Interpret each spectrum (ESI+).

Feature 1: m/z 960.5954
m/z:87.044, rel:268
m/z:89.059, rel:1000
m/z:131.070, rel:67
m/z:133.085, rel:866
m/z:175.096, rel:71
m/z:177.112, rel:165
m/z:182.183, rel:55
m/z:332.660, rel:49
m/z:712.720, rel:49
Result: Likely OCCOCCOCCOCCOCCOCCOCCOCCOCCOCCOCCOCCOCCOCCOCCOCCOCCOCCOCCOCCOCCO (C42H86O22, [M+NH4]+). Eluted at 5.0 min.
Candidates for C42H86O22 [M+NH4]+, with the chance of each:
OCCOCCOCCOCCOCCOCCOCCOCCOCCOCCOCCOCCOCCOCCOCCOCCOCCOCCOCCOCCOCCO (0.77)
none of these (0.23)

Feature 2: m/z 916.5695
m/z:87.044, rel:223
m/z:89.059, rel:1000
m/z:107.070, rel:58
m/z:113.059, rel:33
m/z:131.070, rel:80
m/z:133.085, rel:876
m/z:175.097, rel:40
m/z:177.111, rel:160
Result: Main product ions: 177.111 C8H17O4+, 133.085 C6H13O3+, 89.059 C4H9O2+, 87.044 C4H7O2+. Likely OCCOCCOCCOCCOCCOCCOCCOCCOCCOCCOCCOCCOCCOCCOCCOCCOCCOCCOCCOCCO (C40H82O21, [M+NH4]+). Eluted at 4.9 min.
Candidates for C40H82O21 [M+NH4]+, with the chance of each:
OCCOCCOCCOCCOCCOCCOCCOCCOCCOCCOCCOCCOCCOCCOCCOCCOCCOCCOCCOCCO (0.77)
none of these (0.23)

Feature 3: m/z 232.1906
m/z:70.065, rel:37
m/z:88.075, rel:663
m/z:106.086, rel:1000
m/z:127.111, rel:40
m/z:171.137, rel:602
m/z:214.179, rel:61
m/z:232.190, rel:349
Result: Fragment formulas: 214.179 C12H24NO2+, 171.137 C10H19O2+, 106.086 C4H12NO2+, 88.075 C4H10NO+. Likely N,N-bis(2-hydroxyethyl)octanamide, CCCCCCCC(=O)N(CCO)CCO (C12H25NO3, [M+H]+). Eluted at 5.7 min.
Candidates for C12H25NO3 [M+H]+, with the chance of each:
N,N-bis(2-hydroxyethyl)octanamide, CCCCCCCC(=O)N(CCO)CCO (0.78)
none of these (0.22)

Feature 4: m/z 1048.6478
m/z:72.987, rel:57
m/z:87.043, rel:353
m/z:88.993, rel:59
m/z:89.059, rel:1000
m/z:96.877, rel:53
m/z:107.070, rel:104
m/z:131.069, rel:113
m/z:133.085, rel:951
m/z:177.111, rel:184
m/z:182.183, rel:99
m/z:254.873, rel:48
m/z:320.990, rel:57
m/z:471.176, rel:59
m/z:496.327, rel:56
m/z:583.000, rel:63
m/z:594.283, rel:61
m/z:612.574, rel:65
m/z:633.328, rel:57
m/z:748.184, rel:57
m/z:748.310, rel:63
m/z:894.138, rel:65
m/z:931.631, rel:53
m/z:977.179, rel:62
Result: [M+NH4]+ of C46H94O24; best candidate, uncertain: OCCOCCOCCOCCOCCOCCOCCOCCOCCOCCOCCOCCOCCOCCOCCOCCOCCOCCOCCOCCOCCOCCOCCO. Eluted at 5.2 min.
Candidates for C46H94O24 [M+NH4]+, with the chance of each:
OCCOCCOCCOCCOCCOCCOCCOCCOCCOCCOCCOCCOCCOCCOCCOCCOCCOCCOCCOCCOCCOCCOCCO (0.64)
none of these (0.36)

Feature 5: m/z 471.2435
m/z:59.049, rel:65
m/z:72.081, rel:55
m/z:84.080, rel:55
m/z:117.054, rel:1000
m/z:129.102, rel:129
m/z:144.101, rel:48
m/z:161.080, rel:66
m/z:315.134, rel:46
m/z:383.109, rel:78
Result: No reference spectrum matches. Formula: undetermined. Low-mass fragments fit 161.080 C7H13O4+, 129.102 C6H13N2O+, 117.054 C5H9O3+, 84.080 C5H10N+, 72.081 C4H10N+, 59.049 C3H7O+. Eluted at 4.9 min.

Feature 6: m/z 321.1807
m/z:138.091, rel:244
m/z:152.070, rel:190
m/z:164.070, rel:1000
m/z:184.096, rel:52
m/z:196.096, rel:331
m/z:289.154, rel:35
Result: Ion formula C17H25N2O4+; adduct and structure open. A better scan would help confirm this. Eluted at 5.2 min.

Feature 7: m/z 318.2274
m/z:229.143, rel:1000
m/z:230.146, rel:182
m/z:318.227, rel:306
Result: Ion formula C16H32NO5+; adduct and structure open. A better scan would help confirm this. Eluted at 5.5 min.

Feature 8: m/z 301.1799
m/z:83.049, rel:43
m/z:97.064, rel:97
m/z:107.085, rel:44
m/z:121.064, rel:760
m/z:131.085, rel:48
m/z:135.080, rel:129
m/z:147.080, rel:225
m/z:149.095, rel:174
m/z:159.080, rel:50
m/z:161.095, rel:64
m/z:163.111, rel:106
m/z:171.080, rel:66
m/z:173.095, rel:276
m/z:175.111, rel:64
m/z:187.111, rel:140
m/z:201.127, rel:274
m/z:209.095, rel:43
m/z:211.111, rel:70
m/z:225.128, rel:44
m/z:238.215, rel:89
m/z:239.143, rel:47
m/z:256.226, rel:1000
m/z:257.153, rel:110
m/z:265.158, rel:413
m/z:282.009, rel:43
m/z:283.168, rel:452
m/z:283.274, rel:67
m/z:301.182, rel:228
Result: C19H25O3+; most likely C19H24O3 as [M+H]+. No structure assigned. Eluted at 5.6 min.
Candidates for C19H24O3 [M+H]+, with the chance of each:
CC12C=CC(=O)C=C1CCC1C2C(O)CC2(C)C(=O)CCC12 (0.19)
Testolactone, CC12CCC3C(CCC4=CC(=O)C=CC43C)C1CCC(=O)O2 (0.07)
14-Hydroxyandrosta-1,4-diene-3,17-dione, CC12C=CC(=O)C=C1CCC1C2CCC2(C)C(=O)CCC12O (0.06)
CC12C=CC(=O)C=C1CCC1C2CC(O)C2(C)C(=O)CCC12 (0.03)
none of these (0.65)

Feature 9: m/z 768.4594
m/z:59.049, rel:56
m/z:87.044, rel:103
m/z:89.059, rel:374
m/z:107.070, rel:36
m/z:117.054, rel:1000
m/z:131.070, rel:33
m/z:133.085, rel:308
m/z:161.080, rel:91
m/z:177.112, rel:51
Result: Fragment formulas: 133.085 C6H13O3+, 117.054 C5H9O3+, 89.059 C4H9O2+, 87.044 C4H7O2+. [M+NH4]+ of C33H66O18; best candidate, uncertain: COC(=O)COCCOCCOCCOCCOCCOCCOCCOCCOCCOCCOCCOCCOCCOCCOCCO. Likely class: Carboxylic acids and derivatives. Eluted at 5.1 min.
Candidates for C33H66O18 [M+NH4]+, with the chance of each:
COC(=O)COCCOCCOCCOCCOCCOCCOCCOCCOCCOCCOCCOCCOCCOCCOCCO (0.52)
O=C(O)CCOCCOCCOCCOCCOCCOCCOCCOCCOCCOCCOCCOCCOCCOCCOCCO (0.09)
none of these (0.39)

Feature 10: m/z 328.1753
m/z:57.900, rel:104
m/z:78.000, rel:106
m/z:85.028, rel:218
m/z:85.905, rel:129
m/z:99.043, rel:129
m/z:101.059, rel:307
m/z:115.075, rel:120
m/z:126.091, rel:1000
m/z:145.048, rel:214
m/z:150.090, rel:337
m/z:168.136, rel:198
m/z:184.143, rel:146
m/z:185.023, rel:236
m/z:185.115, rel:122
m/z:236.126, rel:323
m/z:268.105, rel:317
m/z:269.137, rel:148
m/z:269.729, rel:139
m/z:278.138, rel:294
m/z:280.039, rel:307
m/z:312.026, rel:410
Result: Best ion formula, uncertain: C16H26NO6+. Eluted at 5.6 min.

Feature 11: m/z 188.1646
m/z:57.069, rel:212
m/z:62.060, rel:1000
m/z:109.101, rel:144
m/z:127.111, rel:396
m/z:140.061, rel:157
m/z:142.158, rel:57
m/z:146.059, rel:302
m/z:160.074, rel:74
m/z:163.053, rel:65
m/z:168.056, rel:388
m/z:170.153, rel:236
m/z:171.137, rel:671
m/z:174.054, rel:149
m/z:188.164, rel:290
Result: [M+H]+ of C10H21NO2; best candidate, uncertain: NAE 8:0, CCCCCCCC(=O)NCCO. Eluted at 5.7 min.
Candidates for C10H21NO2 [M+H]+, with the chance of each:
NAE 8:0, CCCCCCCC(=O)NCCO (0.53)
2-aminoethyl octanoate, CCCCCCCC(=O)OCCN (in silico) (0.03)
none of these (0.44)

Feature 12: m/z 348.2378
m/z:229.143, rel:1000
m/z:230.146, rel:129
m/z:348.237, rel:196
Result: Best ion formula, uncertain: C17H34NO6+. Eluted at 5.4 min.

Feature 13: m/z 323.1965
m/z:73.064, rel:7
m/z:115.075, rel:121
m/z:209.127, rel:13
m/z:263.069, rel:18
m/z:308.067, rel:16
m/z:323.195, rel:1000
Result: C17H27N2O4+; most likely C17H26N2O4 as [M+H]+. No structure assigned. Eluted at 5.1 min.

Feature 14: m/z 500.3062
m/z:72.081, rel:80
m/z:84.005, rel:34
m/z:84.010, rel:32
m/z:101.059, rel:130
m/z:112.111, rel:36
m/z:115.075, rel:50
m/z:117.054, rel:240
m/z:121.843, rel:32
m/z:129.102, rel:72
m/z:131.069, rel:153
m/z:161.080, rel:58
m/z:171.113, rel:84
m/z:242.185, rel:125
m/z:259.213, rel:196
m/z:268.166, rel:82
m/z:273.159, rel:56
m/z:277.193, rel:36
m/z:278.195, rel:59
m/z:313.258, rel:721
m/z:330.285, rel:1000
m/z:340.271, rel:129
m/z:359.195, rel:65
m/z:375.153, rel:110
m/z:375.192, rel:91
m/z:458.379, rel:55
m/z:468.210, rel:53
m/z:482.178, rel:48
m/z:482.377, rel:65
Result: Best ion formula, uncertain: C22H46NO11+. A better scan would help confirm this. Eluted at 5.5 min.

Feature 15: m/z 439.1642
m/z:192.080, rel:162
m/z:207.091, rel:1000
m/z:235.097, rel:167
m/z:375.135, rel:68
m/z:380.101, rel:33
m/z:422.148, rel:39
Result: Tentatively CC(O)CCc1nc(Cl)c(CO)n1Cc1ccc(-c2ccccc2-c2nn[nH]n2)cc1 or a related isomer (C22H23ClN6O2, [M+H]+). Eluted at 5.3 min.
Candidates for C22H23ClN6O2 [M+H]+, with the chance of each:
CC(O)CCc1nc(Cl)c(CO)n1Cc1ccc(-c2ccccc2-c2nn[nH]n2)cc1 (0.41)
CCCC(O)c1nc(Cl)c(CO)n1Cc1ccc(-c2ccccc2-c2nn[nH]n2)cc1 (0.06)
none of these (0.53)

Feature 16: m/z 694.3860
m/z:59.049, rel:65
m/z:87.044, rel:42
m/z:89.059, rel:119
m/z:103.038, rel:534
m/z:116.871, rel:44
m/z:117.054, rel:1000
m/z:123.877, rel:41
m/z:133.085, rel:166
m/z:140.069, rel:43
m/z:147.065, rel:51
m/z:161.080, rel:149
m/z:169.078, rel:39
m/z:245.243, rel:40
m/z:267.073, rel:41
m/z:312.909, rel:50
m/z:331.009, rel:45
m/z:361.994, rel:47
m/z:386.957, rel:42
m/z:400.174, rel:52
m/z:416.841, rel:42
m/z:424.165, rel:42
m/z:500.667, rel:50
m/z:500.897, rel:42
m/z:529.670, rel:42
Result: Fragment formulas: 161.080 C7H13O4+, 133.085 C6H13O3+, 117.054 C5H9O3+, 103.038 C4H7O3+. [M+NH4]+ of C29H56O17; best candidate, uncertain: COC(=O)COCCOCCOCCOCCOCCOCCOCCOCCOCCOCCOCCOCCOCC(=O)O. Eluted at 5.0 min.
Candidates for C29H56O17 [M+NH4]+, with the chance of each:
COC(=O)COCCOCCOCCOCCOCCOCCOCCOCCOCCOCCOCCOCCOCC(=O)O (0.59)
none of these (0.41)

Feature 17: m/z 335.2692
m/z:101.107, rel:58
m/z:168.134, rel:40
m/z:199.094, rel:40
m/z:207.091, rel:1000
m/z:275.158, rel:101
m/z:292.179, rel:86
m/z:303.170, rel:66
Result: Ion formula C20H35N2O2+; adduct and structure open. A better scan would help confirm this. Eluted at 5.6 min.

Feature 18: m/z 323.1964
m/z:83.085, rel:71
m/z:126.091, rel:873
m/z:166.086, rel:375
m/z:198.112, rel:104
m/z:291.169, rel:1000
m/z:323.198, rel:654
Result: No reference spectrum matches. Tentative formulas, best first: C17H27N2O4+ (score 0.62, explains 69%). Under C17H27N2O4+: main product ions: 291.169 C16H23N2O3+, 126.091 C7H12NO+. Neutral losses: CH4O to 291.169. Eluted at 5.5 min.

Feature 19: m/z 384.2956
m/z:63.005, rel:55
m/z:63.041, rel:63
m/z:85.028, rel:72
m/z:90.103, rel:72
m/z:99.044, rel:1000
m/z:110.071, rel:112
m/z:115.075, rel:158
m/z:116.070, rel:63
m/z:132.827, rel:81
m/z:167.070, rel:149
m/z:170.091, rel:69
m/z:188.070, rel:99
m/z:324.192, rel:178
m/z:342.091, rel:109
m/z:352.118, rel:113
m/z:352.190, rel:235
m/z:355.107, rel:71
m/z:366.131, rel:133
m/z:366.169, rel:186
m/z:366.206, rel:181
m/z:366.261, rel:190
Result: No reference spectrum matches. Formula: undetermined. Low-mass fragments fit 167.070 C9H11O3+, 116.070 C5H10NO2+, 115.075 C6H11O2+, 110.071 C5H8N3+, 99.044 C5H7O2+, 85.028 C4H5O2+. Eluted at 5.8 min.

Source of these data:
Source given for the study: environmental samples
Instrument: LTQ Orbitrap Elite
Site: Tijuana River
Latitude and longitude as deposited: 32.55 N, 117.08 W
Extract: PPL solid-phase extraction
Method: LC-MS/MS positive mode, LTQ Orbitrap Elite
Material: seawater or river water
Setting: river water (Tijuana River)
Title: IB2020 Ocean-Air transport Non-targted MS/MS pos mode (partial)
